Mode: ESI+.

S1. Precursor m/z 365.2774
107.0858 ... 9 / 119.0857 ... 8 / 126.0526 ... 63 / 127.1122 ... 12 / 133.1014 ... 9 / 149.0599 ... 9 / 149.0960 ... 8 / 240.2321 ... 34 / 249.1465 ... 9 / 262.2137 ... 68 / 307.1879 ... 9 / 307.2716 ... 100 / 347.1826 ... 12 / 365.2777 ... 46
Fragments with one fitting formula: 149.0960 C10H13O+, 133.1014 C10H13+, 127.1122 C8H15O+, 119.0857 C9H11+, 107.0858 C8H11+. RT = 254 s

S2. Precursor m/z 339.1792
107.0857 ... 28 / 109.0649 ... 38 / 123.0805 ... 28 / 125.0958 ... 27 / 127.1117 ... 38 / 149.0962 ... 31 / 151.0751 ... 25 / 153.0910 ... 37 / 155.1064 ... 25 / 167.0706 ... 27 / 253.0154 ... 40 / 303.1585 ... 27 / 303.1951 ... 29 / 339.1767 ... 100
Fragments with one fitting formula: 167.0706 C9H11O3+, 155.1064 C9H15O2+, 149.0962 C10H13O+, 127.1117 C8H15O+, 125.0958 C8H13O+, 123.0805 C8H11O+, 109.0649 C7H9O+, 107.0857 C8H11+. RT = 203 s

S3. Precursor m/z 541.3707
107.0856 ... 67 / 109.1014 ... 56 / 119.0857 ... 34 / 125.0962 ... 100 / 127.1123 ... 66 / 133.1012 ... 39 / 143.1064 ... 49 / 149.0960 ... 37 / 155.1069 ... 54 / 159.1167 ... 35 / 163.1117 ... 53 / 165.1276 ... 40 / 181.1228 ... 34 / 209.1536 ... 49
Fragments with one fitting formula: 165.1276 C11H17O+, 163.1117 C11H15O+, 155.1069 C9H15O2+, 143.1064 C8H15O2+, 127.1123 C8H15O+, 125.0962 C8H13O+, 109.1014 C8H13+, 107.0856 C8H11+. RT = 259 s

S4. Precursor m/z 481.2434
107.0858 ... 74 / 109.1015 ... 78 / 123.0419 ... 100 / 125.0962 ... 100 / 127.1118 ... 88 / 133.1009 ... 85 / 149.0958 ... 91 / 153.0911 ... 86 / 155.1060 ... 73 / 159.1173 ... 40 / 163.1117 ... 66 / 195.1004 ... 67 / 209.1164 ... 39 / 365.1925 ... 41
Fragments with one fitting formula: 163.1117 C11H15O+, 159.1173 C12H15+, 149.0958 C10H13O+, 133.1009 C10H13+, 127.1118 C8H15O+, 125.0962 C8H13O+, 109.1015 C8H13+, 107.0858 C8H11+. RT = 261 s

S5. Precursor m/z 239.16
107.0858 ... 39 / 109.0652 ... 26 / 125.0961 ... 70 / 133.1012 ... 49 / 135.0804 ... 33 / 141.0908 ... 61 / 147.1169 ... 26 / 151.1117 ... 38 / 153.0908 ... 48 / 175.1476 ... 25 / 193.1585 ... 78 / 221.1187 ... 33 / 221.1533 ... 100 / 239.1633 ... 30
Unknown. RT = 185 s

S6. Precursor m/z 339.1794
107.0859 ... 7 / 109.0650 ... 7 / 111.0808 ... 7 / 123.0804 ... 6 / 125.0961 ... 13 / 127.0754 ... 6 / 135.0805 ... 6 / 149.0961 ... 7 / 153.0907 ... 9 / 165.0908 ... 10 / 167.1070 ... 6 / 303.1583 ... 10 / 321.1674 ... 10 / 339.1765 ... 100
Fragments with one fitting formula: 167.1070 C10H15O2+, 149.0961 C10H13O+, 127.0754 C7H11O2+, 125.0961 C8H13O+, 123.0804 C8H11O+, 111.0808 C7H11O+, 109.0650 C7H9O+, 107.0859 C8H11+. RT = 179 s

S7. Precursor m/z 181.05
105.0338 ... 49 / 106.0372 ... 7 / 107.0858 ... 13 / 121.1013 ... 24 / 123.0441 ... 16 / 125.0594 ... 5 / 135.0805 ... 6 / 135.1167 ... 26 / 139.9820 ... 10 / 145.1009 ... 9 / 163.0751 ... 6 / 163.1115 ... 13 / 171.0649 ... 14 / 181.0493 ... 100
Fragments with one fitting formula: 125.0594 C7H9O2+, 123.0441 C7H7O2+. RT = 206 s

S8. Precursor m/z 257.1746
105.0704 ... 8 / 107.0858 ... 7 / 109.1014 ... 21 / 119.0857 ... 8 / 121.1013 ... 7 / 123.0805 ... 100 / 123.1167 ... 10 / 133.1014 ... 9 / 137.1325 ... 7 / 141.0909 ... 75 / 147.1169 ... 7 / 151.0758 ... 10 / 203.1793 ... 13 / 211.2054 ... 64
Fragments with one fitting formula: 141.0909 C8H13O2+, 137.1325 C10H17+, 123.1167 C9H15+, 123.0805 C8H11O+, 109.1014 C8H13+, 107.0858 C8H11+. RT = 265 s

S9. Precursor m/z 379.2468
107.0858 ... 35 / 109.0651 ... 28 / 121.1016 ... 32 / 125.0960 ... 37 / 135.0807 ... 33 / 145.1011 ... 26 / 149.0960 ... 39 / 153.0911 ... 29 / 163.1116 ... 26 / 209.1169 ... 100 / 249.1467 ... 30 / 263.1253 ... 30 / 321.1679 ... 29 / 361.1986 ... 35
Fragments with one fitting formula: 163.1116 C11H15O+, 149.0960 C10H13O+, 145.1011 C11H13+, 135.0807 C9H11O+, 125.0960 C8H13O+, 109.0651 C7H9O+, 107.0858 C8H11+. RT = 191 s

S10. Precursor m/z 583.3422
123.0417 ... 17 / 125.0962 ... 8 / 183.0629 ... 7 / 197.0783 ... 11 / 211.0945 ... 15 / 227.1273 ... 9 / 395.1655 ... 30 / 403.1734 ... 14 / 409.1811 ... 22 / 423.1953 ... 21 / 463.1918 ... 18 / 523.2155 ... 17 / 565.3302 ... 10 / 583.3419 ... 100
Fragments with one fitting formula: 125.0962 C8H13O+. RT = 259 s

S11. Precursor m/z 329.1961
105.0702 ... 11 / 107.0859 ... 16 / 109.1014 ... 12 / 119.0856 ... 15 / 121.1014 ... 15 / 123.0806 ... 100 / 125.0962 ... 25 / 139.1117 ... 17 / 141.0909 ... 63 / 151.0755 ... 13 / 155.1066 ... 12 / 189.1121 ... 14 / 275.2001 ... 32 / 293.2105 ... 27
Fragments with one fitting formula: 155.1066 C9H15O2+, 141.0909 C8H13O2+, 139.1117 C9H15O+, 125.0962 C8H13O+, 123.0806 C8H11O+, 119.0856 C9H11+, 109.1014 C8H13+, 107.0859 C8H11+. RT = 233 s

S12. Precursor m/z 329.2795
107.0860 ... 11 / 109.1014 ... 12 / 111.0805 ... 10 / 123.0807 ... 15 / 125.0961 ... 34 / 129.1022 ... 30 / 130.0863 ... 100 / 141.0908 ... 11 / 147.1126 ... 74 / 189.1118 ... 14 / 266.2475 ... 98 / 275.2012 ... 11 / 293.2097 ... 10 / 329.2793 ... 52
Fragments with one fitting formula: 147.1126 C6H15N2O2+, 141.0908 C8H13O2+, 130.0863 C6H12NO2+, 129.1022 C6H13N2O+, 125.0961 C8H13O+, 123.0807 C8H11O+, 109.1014 C8H13+, 107.0860 C8H11+. RT = 250 s

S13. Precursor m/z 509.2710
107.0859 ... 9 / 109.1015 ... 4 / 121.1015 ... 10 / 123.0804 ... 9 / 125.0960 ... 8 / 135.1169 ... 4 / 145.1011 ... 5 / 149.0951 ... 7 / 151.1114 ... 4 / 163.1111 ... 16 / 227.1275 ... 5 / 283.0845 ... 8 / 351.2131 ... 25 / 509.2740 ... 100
Fragments with one fitting formula: 145.1011 C11H13+, 135.1169 C10H15+, 125.0960 C8H13O+, 123.0804 C8H11O+, 109.1015 C8H13+, 107.0859 C8H11+. RT = 261 s

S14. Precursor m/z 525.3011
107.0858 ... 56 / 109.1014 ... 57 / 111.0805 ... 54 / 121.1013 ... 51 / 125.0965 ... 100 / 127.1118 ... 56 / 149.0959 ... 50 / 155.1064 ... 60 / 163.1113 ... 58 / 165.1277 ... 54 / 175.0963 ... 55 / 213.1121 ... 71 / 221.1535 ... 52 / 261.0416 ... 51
Fragments with one fitting formula: 165.1277 C11H17O+, 155.1064 C9H15O2+, 149.0959 C10H13O+, 127.1118 C8H15O+, 125.0965 C8H13O+, 111.0805 C7H11O+, 109.1014 C8H13+, 107.0858 C8H11+. RT = 256 s

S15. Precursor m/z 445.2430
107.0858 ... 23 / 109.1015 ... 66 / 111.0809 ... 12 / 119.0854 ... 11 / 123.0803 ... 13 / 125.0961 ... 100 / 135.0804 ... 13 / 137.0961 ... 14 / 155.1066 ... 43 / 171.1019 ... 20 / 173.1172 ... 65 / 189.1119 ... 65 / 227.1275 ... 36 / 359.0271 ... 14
Fragments with one fitting formula: 173.1172 C9H17O3+, 171.1019 C9H15O3+, 155.1066 C9H15O2+, 137.0961 C9H13O+, 135.0804 C9H11O+, 125.0961 C8H13O+, 109.1015 C8H13+, 107.0858 C8H11+. RT = 231 s

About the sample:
Listed for the study as a whole: Homo sapiens, Felis catus
MS platform: qExactive
Extract: 70% methanol swab extract
Method: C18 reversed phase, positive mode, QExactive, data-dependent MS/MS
Dataset: Fermentation Festival Samples GNPS
Keywords: Fermentation
